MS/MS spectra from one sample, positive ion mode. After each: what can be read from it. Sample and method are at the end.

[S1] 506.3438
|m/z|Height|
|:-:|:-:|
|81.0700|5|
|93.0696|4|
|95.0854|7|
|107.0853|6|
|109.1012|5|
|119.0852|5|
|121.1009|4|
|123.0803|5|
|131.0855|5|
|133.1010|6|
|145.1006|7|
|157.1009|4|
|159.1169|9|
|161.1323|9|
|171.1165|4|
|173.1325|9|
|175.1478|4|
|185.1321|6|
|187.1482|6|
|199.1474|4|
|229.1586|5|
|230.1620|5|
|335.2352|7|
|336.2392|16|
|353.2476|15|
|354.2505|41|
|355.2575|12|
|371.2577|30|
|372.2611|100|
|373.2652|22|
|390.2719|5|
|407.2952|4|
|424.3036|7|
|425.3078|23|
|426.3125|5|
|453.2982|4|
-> Ion formula probably C29H48NO6+. A better scan would help confirm this. Much of the strong signal is not assigned to this ion. Elutes at 3.6 min.

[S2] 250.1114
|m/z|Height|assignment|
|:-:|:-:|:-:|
|69.0701|15|C5H9+|
|134.0457|3||
|182.0493|100|C6H8N5S+ (loss of C5H8)|
|183.0529|6||
|194.0492|16|C7H8N5S+ (loss of C4H8)|
|250.1116|59|C11H16N5S+ precursor|
-> Tentatively N-(3-methylbut-2-enyl)-2-methylsulfanyl-7H-purin-6-amine, CSc1nc(NCC=C(C)C)c2[nH]cnc2n1 (C11H15N5S, [M+H]+). Elutes at 3.6 min.
Candidates for C11H15N5S [M+H]+, with the chance of each: N-(3-methylbut-2-enyl)-2-methylsulfanyl-7H-purin-6-amine, CSc1nc(NCC=C(C)C)c2[nH]cnc2n1, p=0.62 | not listed, p=0.38

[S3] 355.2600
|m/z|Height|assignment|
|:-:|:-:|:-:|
|55.0547|15|C4H7+|
|56.0500|16|C3H6N+|
|67.0545|37|C5H7+|
|69.0701|36|C5H9+|
|81.0699|81|C6H9+|
|83.0854|28|C6H11+|
|93.0699|48|C7H9+|
|95.0853|78|C7H11+|
|97.0647|26|C6H9O+|
|97.1010|31|C7H13+|
|105.0694|15|C8H9+|
|107.0857|54|C8H11+|
|109.1012|75|C8H13+|
|119.0854|29|C9H11+|
|121.1009|37||
|123.0803|17|C8H11O+|
|123.1164|41|C9H15+|
|125.0961|33|C8H13O+|
|133.1010|39|C10H13+|
|135.0806|14|C9H11O+|
|135.1164|43|C10H15+|
|139.1115|16|C9H15O+|
|140.1431|100|C9H18N+|
|145.1007|14|C11H13+|
|147.1165|28|C11H15+|
|159.1169|48|C12H15+|
|165.0908|24|C10H13O2+|
|177.1274|17|C12H17O+|
|183.1495|72|C10H19N2O+|
|259.1179|34||
|276.2311|56|C18H30NO+ (loss of CH5NO3)|
|291.1940|15|C18H27O3+ (loss of CH8N2O)|
|294.2415|83|C18H32NO2+ (loss of CH3NO2)|
|295.2448|17||
|305.0701|29||
|319.2225|21||
-> Ion formula probably C19H35N2O4+. A better scan would help confirm this. Elutes at 3.6 min.

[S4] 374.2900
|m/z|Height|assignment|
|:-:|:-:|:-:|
|55.0547|17|C4H7+|
|67.0546|24|C5H7+|
|70.0654|35||
|79.0544|18|C6H7+|
|81.0699|49|C6H9+|
|88.0758|29||
|93.0697|31|C7H9+|
|95.0854|45|C7H11+|
|97.1010|21|C7H13+|
|105.0696|22|C8H9+|
|107.0854|41|C8H11+|
|109.0647|30|C7H9O+|
|109.1013|41|C8H13+|
|111.0803|17|C7H11O+|
|119.0853|38|C9H11+|
|121.1008|40||
|123.0802|31|C8H11O+|
|131.0853|17|C10H11+|
|133.1013|30|C10H13+|
|135.1164|26|C10H15+|
|137.0956|17|C9H13O+|
|145.1008|21|C11H13+|
|147.1164|20|C11H15+|
|149.1325|17|C11H17+|
|151.0750|39|C9H11O2+|
|153.0910|18|C9H13O2+|
|159.1166|46|C12H15+|
|161.1321|20|C12H17+|
|177.1273|19|C12H17O+|
|189.1124|18|C9H17O4+|
|293.2095|17|C18H29O3+ (loss of C2H11NO2)|
|294.2414|18|C18H32NO2+ (loss of C2H8O3)|
|321.1667|19||
|337.2451|21||
|355.2611|100||
|356.2650|32||
-> Ion formula probably C20H40NO5+. Elutes at 3.6 min.

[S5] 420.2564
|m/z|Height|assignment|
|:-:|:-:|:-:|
|67.0545|39|C5H7+|
|69.0702|25|C5H9+|
|71.0858|25|C5H11+|
|79.0545|29|C6H7+|
|81.0699|66|C6H9+|
|83.0855|25|C6H11+|
|84.0808|24||
|91.0541|25|C7H7+|
|93.0699|47|C7H9+|
|95.0853|54|C7H11+|
|97.1011|58|C7H13+|
|99.0804|32|C6H11O+|
|105.0697|36|C8H9+|
|107.0855|42|C8H11+|
|109.1007|32|C8H13+|
|119.0856|36|C9H11+|
|121.1011|51||
|123.1168|25|C9H15+|
|125.0960|94|C8H13O+|
|131.0854|22|C10H11+|
|133.1012|46|C10H13+|
|147.1165|26|C11H15+|
|149.0959|23|C10H13O+|
|151.1115|23|C10H15O+|
|153.0912|22|C9H13O2+|
|171.1014|25|C9H15O3+|
|173.1173|33|C9H17O3+|
|189.1120|100|C9H17O4+|
|195.1378|24|C12H19O2+|
|275.1998|66|C18H27O2+|
|277.2159|65|C18H29O2+|
|293.2102|21|C18H29O3+|
|303.1940|22|C19H27O3+|
|321.2045|29|C19H29O4+ (loss of CH9NO4)|
|331.1903|29|C20H27O4+ (loss of H11NO4)|
|349.2016|25|C20H29O5+ (loss of H9NO3)|
-> Ion formula probably C20H38NO8+. Elutes at 3.6 min.

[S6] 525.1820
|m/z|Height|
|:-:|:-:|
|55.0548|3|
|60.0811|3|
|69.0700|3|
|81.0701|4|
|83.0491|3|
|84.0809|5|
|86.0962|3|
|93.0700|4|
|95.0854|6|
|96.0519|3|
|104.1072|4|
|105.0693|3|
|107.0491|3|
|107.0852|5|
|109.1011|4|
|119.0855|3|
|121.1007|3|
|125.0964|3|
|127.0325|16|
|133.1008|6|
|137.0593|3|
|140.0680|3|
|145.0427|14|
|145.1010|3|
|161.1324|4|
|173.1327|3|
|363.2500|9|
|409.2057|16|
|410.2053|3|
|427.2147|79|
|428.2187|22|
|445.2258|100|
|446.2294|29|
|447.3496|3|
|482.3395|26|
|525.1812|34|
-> Losses from the precursor: SO3 to 445.2258. Small ions: 133.1008 C10H13+, 107.0852 C8H11+, 95.0854 C7H11+. No confident formula. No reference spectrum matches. Elutes at 3.6 min.

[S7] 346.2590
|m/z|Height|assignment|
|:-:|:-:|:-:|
|67.0545|27|C5H7+|
|69.0701|12|C5H9+|
|79.0543|12|C6H7+|
|81.0699|41|C6H9+|
|83.0856|12|C6H11+|
|91.0540|13|C7H7+|
|93.0698|25|C7H9+|
|95.0854|32|C7H11+|
|97.1011|10|C7H13+|
|105.0699|12|C8H9+|
|107.0854|25|C8H11+|
|109.1011|27|C8H13+|
|119.0854|17|C9H11+|
|121.1010|31||
|125.0958|10|C8H13O+|
|131.0853|16|C10H11+|
|133.1010|26|C10H13+|
|135.1167|14|C10H15+|
|145.1012|14|C11H13+|
|147.1167|21|C11H15+|
|149.0959|12|C10H13O+|
|149.1324|11|C11H17+|
|153.0908|13|C9H13O2+|
|155.1065|14|C9H15O2+|
|159.1167|17|C12H15+|
|167.1064|11|C10H15O2+|
|173.1169|30|C9H17O3+|
|173.1323|10|C13H17+|
|177.1271|9|C12H17O+|
|195.1374|19||
|235.1691|12|C15H23O2+|
|239.1788|9||
|257.1895|15|C18H25O+ (loss of H11NO4)|
|265.2155|9|C17H29O2+ (loss of CH7NO3)|
|275.1998|97|C18H27O2+ (loss of H9NO3)|
|293.2102|100|C18H29O3+ (loss of 2 H2O + NH3)|
-> Tentatively the lipid FA 18:2;O3 (C18H32O5, [M+NH4]+). Elutes at 3.6 min.

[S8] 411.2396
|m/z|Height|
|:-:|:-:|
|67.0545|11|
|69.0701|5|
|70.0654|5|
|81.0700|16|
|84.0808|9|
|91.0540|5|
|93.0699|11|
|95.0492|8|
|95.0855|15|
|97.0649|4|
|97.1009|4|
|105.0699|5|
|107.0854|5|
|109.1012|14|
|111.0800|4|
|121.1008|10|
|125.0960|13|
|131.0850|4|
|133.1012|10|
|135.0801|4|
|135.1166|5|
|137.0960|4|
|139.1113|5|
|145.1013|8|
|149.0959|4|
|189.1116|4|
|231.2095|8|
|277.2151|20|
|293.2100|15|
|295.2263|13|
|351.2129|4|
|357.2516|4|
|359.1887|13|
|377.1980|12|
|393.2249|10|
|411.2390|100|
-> Small ions: 145.1013 C11H13+, 135.1166 C10H15+, 133.1012 C10H13+, 131.0850 C10H11+, 109.1012 C8H13+, 107.0854 C8H11+, 105.0699 C8H9+, 97.1009 C7H13+, 97.0649 C6H9O+, 95.0855 C7H11+, 95.0492 C6H7O+, 93.0699 C7H9+, 91.0540 C7H7+, 84.0808 C5H10N+, 81.0700 C6H9+, 70.0654 C4H8N+, 69.0701 C5H9+, 67.0545 C5H7+. Possible markers: 91.0540 (benzyl or tropylium), 84.0808 (lysine or pipecolate immonium), 70.0654 (proline immonium). No confident formula. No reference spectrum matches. Elutes at 3.6 min.

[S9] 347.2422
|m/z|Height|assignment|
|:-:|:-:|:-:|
|67.0545|13|C5H7+|
|69.0701|7|C5H9+|
|79.0543|8|C6H7+|
|81.0699|23|C6H9+|
|83.0855|7|C6H11+|
|91.0540|8|C7H7+|
|93.0698|13|C7H9+|
|95.0854|20|C7H11+|
|97.1011|6|C7H13+|
|105.0697|6|C8H9+|
|107.0854|12|C8H11+|
|109.1010|17|C8H13+|
|119.0853|9|C9H11+|
|121.1010|20||
|131.0853|8|C10H11+|
|133.1010|15|C10H13+|
|135.1166|9|C10H15+|
|139.1115|6|C9H15O+|
|145.1009|10|C11H13+|
|147.1166|11|C11H15+|
|149.0960|8|C10H13O+|
|153.0907|12|C9H13O2+|
|159.1165|9|C12H15+|
|167.1065|10|C10H15O2+|
|173.1171|8|C9H17O3+|
|173.1324|7|C13H17+|
|177.1271|6|C12H17O+|
|239.1790|7||
|247.2050|6|C17H27O+|
|257.1893|12|C18H25O+ (loss of H10O5)|
|265.2154|9|C17H29O2+ (loss of CH6O4)|
|275.1997|72|C18H27O2+ (loss of H8O4)|
|276.2032|16||
|293.2101|100|C18H29O3+ (loss of 3 H2O)|
|294.2134|22||
|311.2206|10|C18H31O4+ (loss of 2 H2O)|
-> Ion C18H35O6+, likely [M+H]+ of C18H34O6; structure open. Class: Fatty Acyls. Elutes at 3.6 min.
Candidates for C18H34O6 [M+H]+, with the chance of each: Phloionic acid, O=C(O)CCCCCCCC(O)C(O)CCCCCCCC(=O)O, p=0.30 | not listed, p=0.70

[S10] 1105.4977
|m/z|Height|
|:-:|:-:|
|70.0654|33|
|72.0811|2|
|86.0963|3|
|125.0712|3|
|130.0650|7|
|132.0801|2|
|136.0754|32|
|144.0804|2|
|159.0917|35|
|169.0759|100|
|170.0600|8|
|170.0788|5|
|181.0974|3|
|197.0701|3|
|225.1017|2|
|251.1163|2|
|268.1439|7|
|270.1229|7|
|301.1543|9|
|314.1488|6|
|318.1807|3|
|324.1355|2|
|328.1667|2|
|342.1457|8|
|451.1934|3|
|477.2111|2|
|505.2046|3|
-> Small ions: 159.0917 C10H11N2+, 130.0650 C9H8N+, 70.0654 C4H8N+. Possible markers: 159.0917 (tryptophan immonium), 70.0654 (proline immonium). No confident formula. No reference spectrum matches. Elutes at 3.7 min.

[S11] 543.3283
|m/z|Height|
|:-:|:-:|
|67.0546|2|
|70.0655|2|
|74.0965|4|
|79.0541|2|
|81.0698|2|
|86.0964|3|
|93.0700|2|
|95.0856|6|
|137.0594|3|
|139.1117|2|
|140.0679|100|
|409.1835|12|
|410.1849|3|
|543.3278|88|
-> Composition C30H48NaO7+; not identified further. Another ion of the same compound would help confirm this. Much of the strong signal is not assigned to this ion. Elutes at 3.7 min.

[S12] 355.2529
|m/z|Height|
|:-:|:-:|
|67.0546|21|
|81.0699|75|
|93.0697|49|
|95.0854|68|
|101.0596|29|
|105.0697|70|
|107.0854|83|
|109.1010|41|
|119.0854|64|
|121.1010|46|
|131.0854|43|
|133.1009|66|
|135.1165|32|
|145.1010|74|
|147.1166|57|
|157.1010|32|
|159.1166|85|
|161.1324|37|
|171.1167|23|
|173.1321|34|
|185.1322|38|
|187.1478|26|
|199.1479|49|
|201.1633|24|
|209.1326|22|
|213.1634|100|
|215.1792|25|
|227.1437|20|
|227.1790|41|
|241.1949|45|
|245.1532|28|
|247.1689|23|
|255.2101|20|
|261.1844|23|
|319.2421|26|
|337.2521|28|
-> Small ions: 161.1324 C12H17+, 147.1166 C11H15+, 145.1010 C11H13+, 135.1165 C10H15+, 133.1009 C10H13+, 131.0854 C10H11+, 119.0854 C9H11+, 109.1010 C8H13+, 107.0854 C8H11+, 105.0697 C8H9+, 95.0854 C7H11+, 93.0697 C7H9+, 81.0699 C6H9+, 67.0546 C5H7+. No confident formula. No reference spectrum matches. Elutes at 3.7 min.

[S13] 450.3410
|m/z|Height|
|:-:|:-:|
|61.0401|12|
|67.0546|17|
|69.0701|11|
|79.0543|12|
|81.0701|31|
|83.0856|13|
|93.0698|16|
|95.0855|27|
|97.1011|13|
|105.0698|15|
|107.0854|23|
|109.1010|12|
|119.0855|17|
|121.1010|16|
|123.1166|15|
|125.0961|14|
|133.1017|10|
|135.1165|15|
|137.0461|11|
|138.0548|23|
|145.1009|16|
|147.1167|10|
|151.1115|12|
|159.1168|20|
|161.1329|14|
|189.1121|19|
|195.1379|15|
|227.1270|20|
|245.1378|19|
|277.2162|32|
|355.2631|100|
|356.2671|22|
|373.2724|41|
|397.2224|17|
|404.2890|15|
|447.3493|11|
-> Small ions: 161.1329 C12H17+, 159.1168 C12H15+, 147.1167 C11H15+, 145.1009 C11H13+, 135.1165 C10H15+, 133.1017 C10H13+, 123.1166 C9H15+, 119.0855 C9H11+, 109.1010 C8H13+, 107.0854 C8H11+, 105.0698 C8H9+, 97.1011 C7H13+, 95.0855 C7H11+, 93.0698 C7H9+, 83.0856 C6H11+, 81.0701 C6H9+, 79.0543 C6H7+, 69.0701 C5H9+, 67.0546 C5H7+. No confident formula. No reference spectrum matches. Elutes at 3.7 min.

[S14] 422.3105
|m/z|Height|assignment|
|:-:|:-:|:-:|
|55.0546|13|C4H7+|
|57.0339|15|C3H5O+|
|67.0545|44|C5H7+|
|69.0701|14|C5H9+|
|71.0857|35|C5H11+|
|79.0543|15|C6H7+|
|81.0699|67|C6H9+|
|83.0856|25|C6H11+|
|93.0698|31|C7H9+|
|95.0854|31|C7H11+|
|97.1011|39|C7H13+|
|99.0803|44|C6H11O+|
|103.0388|20|C4H7O3+|
|107.0854|24|C8H11+|
|109.1011|27|C8H13+|
|121.1010|14||
|123.1166|33|C9H15+|
|125.0959|52|C8H13O+|
|133.1010|21|C10H13+|
|135.1165|31|C10H15+|
|149.1323|34|C11H17+|
|151.1116|36|C10H15O+|
|155.1065|18|C9H15O2+|
|159.1166|40|C12H15+|
|161.1323|30|C12H17+|
|163.1115|16|C11H15O+|
|173.1172|53|C9H17O3+|
|177.1271|42|C12H17O+|
|179.1428|34|C12H19O+|
|189.1118|61|C9H17O4+|
|195.1376|66|C12H19O2+|
|215.1638|17|C12H23O3+|
|269.1740|26||
|277.2154|100|C18H29O2+|
|278.2186|29||
|295.2257|21|C18H31O3+|
-> Likely the lipid MG 18:1;O3 (C21H40O7, [M+NH4]+). Elutes at 3.7 min.

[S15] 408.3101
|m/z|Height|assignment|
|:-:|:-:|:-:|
|81.0699|5|C6H9+|
|93.0697|3||
|95.0854|4||
|101.0595|2||
|105.0697|4||
|107.0853|5|C8H11+|
|119.0853|4|C9H11+|
|121.1009|3||
|131.0853|2||
|133.1009|4|C10H13+|
|135.1165|2||
|145.1009|5|C11H13+|
|147.1165|3||
|159.1167|7|C12H15+|
|161.1322|3||
|171.1165|2||
|173.1323|3||
|185.1320|3||
|199.1478|5|C15H19+|
|209.1325|3||
|211.1478|2||
|213.1634|9|C16H21+|
|215.1793|3||
|227.1436|3||
|227.1791|4||
|241.1946|5||
|245.1532|4||
|247.1684|3||
|261.1844|3||
|313.2153|4||
|319.2413|4||
|337.2519|6|C24H33O+ (loss of H9NO3)|
|355.2628|100|C24H35O2+ (loss of 2 H2O + NH3)|
|356.2661|30||
|373.2732|30|C24H37O3+ (loss of H2O + NH3)|
|374.2766|9||
-> Tentatively 7alpha-hydroxy-3-oxo-5beta-cholan-24-oate, CC(CCC(=O)O)C1CCC2C3C(O)CC4CC(=O)CCC4(C)C3CCC12C or a related isomer (C24H38O4, [M+NH4]+). Class: Steroids and steroid derivatives. Elutes at 3.7 min.
Candidates for C24H38O4 [M+NH4]+, with the chance of each: Apocholic acid, CC(CCC(=O)O)C1CCC2=C3CCC4CC(O)CCC4(C)C3CC(O)C21C, p=0.30 | 7alpha-hydroxy-3-oxo-5beta-cholan-24-oate, CC(CCC(=O)O)C1CCC2C3C(O)CC4CC(=O)CCC4(C)C3CCC12C, p=0.12 | not listed, p=0.58

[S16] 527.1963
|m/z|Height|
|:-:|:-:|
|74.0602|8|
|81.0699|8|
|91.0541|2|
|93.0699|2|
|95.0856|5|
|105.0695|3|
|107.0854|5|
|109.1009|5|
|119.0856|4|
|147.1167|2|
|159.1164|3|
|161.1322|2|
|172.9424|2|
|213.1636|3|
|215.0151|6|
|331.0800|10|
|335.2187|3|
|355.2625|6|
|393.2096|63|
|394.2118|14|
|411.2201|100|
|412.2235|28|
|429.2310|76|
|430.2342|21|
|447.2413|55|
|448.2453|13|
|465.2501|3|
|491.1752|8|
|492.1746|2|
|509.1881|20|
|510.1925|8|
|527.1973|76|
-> Losses from the precursor: H2O to 509.1881, SO3 to 447.2413. Small ions: 81.0699 C6H9+, 74.0602 C3H8NO+. No confident formula. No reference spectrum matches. Elutes at 3.7 min.

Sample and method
Sample origin: Mus musculus
Acquired on: Q Exactive
Study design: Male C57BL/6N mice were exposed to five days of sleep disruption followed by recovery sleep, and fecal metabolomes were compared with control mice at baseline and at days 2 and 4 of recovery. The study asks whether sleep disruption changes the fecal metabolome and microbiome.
Strain: C57BL/6N
Material: feces
Method: C18 UHPLC, Q Exactive, positive mode
Project: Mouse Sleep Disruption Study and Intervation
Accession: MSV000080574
